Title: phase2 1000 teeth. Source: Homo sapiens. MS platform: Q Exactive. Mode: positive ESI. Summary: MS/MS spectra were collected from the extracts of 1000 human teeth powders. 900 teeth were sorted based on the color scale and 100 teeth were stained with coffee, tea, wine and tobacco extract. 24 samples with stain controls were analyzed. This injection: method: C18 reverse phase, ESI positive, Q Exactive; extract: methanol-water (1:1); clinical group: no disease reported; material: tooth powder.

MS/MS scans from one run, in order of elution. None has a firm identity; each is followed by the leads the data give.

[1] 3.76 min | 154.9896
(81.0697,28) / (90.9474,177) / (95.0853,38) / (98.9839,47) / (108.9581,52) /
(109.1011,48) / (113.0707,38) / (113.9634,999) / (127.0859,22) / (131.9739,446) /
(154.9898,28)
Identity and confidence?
Reads as inorganic or metal-containing ion.

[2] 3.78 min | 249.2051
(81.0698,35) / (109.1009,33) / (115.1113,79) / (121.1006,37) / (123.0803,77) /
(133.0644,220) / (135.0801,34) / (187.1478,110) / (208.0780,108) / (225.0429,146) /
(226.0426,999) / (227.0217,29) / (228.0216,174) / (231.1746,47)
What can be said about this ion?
Tentative composition C13H29O4+. This scan alone may not settle the call. Much of the strong signal is not assigned to this ion.

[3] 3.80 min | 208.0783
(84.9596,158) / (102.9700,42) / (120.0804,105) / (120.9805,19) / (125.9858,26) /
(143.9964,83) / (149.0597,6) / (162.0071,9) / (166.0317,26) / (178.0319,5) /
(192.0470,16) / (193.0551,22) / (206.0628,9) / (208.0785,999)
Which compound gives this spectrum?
Precursor loses C3H6 to 166.0317. By mass alone: 120.0804 C8H10N+.
